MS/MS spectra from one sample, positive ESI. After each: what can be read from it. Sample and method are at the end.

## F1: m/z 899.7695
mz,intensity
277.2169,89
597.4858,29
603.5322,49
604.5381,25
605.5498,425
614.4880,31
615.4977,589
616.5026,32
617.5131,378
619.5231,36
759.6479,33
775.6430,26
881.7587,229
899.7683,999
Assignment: Best ion formula, uncertain: C57H103O7+. Another ion of the same compound would help confirm this. tR 572 s.
Annotated peaks: 277.2169 C18H29O2+; 597.4858 C39H65O4+; 603.5322 C39H71O4+; 605.5498 C39H73O4+; 615.4977 C39H67O5+; 617.5131 C39H69O5+; 759.6479 C48H87O6+; 775.6430 C48H87O7+; 881.7587 C57H101O6+ (loss of H2O); 899.7683 C57H103O7+ (precursor)

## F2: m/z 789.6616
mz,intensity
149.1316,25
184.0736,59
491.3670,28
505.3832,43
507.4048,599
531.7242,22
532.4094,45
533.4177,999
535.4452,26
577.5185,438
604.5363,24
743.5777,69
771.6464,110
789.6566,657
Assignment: Best ion formula, uncertain: C49H89O7+. tR 554 s.
Annotated peaks: 507.4048 C31H55O5+; 533.4177 C33H57O5+; 577.5185 C37H69O4+; 771.6464 C49H87O6+ (loss of H2O); 789.6566 C49H89O7+ (precursor)

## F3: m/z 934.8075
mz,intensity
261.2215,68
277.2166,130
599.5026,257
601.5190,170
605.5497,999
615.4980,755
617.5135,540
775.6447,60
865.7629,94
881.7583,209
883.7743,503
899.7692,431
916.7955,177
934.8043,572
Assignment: Best ion formula, uncertain: C57H108NO8+. tR 573 s.
Annotated peaks: 261.2215 C18H29O+; 277.2166 C18H29O2+; 601.5190 C39H69O4+; 605.5497 C39H73O4+; 617.5135 C39H69O5+; 775.6447 C48H87O7+; 881.7583 C57H101O6+ (loss of 2 H2O + NH3); 899.7692 C57H103O7+ (loss of H2O + NH3); 916.7955 C57H106NO7+ (loss of H2O); 934.8043 C57H108NO8+ (precursor)

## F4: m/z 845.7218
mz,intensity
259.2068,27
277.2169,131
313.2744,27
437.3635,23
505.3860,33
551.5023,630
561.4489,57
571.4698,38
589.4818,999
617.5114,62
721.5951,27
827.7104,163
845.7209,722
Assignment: Best ion formula, uncertain: C53H97O7+. tR 552 s.
Annotated peaks: 277.2169 C18H29O2+; 551.5023 C35H67O4+; 561.4489 C35H61O5+; 589.4818 C37H65O5+; 617.5114 C39H69O5+; 827.7104 C53H95O6+ (loss of H2O); 845.7209 C53H97O7+ (precursor)

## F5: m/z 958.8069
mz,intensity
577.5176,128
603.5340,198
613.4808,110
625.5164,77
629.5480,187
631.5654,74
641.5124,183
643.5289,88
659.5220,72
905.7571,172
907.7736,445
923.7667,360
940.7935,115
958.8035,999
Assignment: Best ion formula, uncertain: C59H108NO8+. tR 562 s.
Annotated peaks: 577.5176 C37H69O4+; 603.5340 C39H71O4+; 613.4808 C39H65O5+; 625.5164 C41H69O4+; 629.5480 C41H73O4+; 631.5654 C41H75O4+; 641.5124 C41H69O5+; 643.5289 C41H71O5+; 659.5220 C41H71O6+; 905.7571 C59H101O6+ (loss of 2 H2O + NH3); 923.7667 C59H103O7+ (loss of H2O + NH3); 940.7935 C59H106NO7+ (loss of H2O); 958.8035 C59H108NO8+ (precursor)

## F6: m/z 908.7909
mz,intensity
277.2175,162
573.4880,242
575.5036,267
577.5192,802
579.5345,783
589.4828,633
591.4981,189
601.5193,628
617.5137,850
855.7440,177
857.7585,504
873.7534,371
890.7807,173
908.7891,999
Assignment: Best ion formula, uncertain: C55H106NO8+. Class: Glycerolipids. tR 565 s.
Annotated peaks: 277.2175 C18H29O2+; 575.5036 C37H67O4+; 577.5192 C37H69O4+; 579.5345 C37H71O4+; 591.4981 C37H67O5+; 855.7440 C55H99O6+ (loss of 2 H2O + NH3); 873.7534 C55H101O7+ (loss of H2O + NH3); 890.7807 C55H104NO7+ (loss of H2O); 908.7891 C55H106NO8+ (precursor)

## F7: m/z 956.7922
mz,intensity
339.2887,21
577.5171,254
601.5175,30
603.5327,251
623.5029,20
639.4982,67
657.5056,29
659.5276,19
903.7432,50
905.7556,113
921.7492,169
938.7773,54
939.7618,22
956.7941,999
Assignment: Best ion formula, uncertain: C57H107NNaO8+. Another ion of the same compound would help confirm this. tR 562 s.
Annotated peaks: 623.5029 C39H68NaO4+; 639.4982 C39H68NaO5+; 657.5056 C39H70NaO6+; 659.5276 C41H71O6+; 938.7773 C57H105NNaO7+ (loss of H2O); 939.7618 C57H104NaO8+ (loss of NH3); 956.7941 C57H107NNaO8+ (precursor)

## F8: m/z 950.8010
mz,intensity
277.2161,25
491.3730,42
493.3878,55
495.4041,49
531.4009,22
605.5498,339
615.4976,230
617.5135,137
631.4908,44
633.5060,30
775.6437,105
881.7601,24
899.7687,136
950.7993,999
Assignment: Best ion formula, uncertain: C57H108NO9+. tR 547 s.
Annotated peaks: 277.2161 C18H29O2+; 491.3730 C30H51O5+; 493.3878 C30H53O5+; 495.4041 C30H55O5+; 605.5498 C39H73O4+; 617.5135 C39H69O5+; 775.6437 C48H87O7+; 950.7993 C57H108NO9+ (precursor)

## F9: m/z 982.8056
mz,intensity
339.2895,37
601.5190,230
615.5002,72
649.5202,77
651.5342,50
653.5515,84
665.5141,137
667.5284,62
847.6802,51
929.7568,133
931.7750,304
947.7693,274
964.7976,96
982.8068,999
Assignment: Mass differences fit H2O to 964.7976, H2O + NH3 to 947.7693. tR 553 s.

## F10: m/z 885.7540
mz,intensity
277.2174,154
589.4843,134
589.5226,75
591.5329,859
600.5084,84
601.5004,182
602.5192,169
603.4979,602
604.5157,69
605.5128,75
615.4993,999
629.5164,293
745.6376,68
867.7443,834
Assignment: Best ion formula, uncertain: C56H101O7+. tR 564 s.
Annotated peaks: 277.2174 C18H29O2+; 589.4843 C37H65O5+; 589.5226 C38H69O4+; 591.5329 C38H71O4+; 603.4979 C38H67O5+; 605.5128 C38H69O5+; 615.4993 C39H67O5+; 629.5164 C40H69O5+; 745.6376 C47H85O6+; 867.7443 C56H99O6+ (loss of H2O)

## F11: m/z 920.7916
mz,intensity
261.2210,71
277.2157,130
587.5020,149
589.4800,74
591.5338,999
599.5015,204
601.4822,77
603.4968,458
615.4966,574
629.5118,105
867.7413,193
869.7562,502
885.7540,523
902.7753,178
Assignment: Best ion formula, uncertain: C56H106NO8+. tR 562 s.
Annotated peaks: 261.2210 C18H29O+; 277.2157 C18H29O2+; 587.5020 C38H67O4+; 591.5338 C38H71O4+; 603.4968 C38H67O5+; 867.7413 C56H99O6+ (loss of 2 H2O + NH3); 885.7540 C56H101O7+ (loss of H2O + NH3)

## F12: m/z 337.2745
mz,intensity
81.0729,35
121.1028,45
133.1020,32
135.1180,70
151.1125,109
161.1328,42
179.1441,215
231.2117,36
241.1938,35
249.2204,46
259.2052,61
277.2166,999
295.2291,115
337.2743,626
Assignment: Likely the lipid FA 21:3;O (C21H36O3, [M+H]+). tR 566 s.
Annotated peaks: 135.1180 C10H15+; 151.1125 C10H15O+; 161.1328 C12H17+; 179.1441 C12H19O+; 249.2204 C17H29O+ (loss of C4H8O2); 259.2052 C18H27O+ (loss of C3H10O2); 277.2166 C18H29O2+ (loss of C3H8O); 337.2743 C21H37O3+ (precursor)

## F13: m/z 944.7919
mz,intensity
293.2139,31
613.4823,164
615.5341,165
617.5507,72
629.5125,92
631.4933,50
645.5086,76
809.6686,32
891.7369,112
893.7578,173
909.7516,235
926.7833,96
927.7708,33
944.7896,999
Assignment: Best ion formula, uncertain: C58H106NO8+. tR 553 s.
Annotated peaks: 293.2139 C21H27N+•; 613.4823 C39H65O5+; 615.5341 C40H71O4+; 617.5507 C40H73O4+; 629.5125 C40H69O5+; 631.4933 C39H67O6+; 645.5086 C40H69O6+; 909.7516 C58H101O7+ (loss of H2O + NH3); 926.7833 C58H104NO7+ (loss of H2O); 927.7708 C58H103O8+ (loss of NH3); 944.7896 C58H106NO8+ (precursor)

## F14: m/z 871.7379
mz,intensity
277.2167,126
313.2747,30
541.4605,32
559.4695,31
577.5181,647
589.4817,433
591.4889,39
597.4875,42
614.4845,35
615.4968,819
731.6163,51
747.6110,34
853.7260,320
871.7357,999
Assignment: Best ion formula, uncertain: C55H99O7+. tR 554 s.
Annotated peaks: 277.2167 C18H29O2+; 577.5181 C37H69O4+; 589.4817 C37H65O5+; 597.4875 C39H65O4+; 615.4968 C39H67O5+; 731.6163 C46H83O6+; 747.6110 C46H83O7+; 853.7260 C55H97O6+ (loss of H2O); 871.7357 C55H99O7+ (precursor)

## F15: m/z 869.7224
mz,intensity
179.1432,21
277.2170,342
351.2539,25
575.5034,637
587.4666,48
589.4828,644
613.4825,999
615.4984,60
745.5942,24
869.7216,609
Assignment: Best ion formula, uncertain: C55H97O7+. tR 552 s.
Annotated peaks: 277.2170 C18H29O2+; 575.5034 C37H67O4+; 587.4666 C37H63O5+; 589.4828 C37H65O5+; 613.4825 C39H65O5+; 615.4984 C39H67O5+; 869.7216 C55H97O7+ (precursor)

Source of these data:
Source given for the study: Homo sapiens/Rattus norvegicus
Method: QTOF positive mode
Title: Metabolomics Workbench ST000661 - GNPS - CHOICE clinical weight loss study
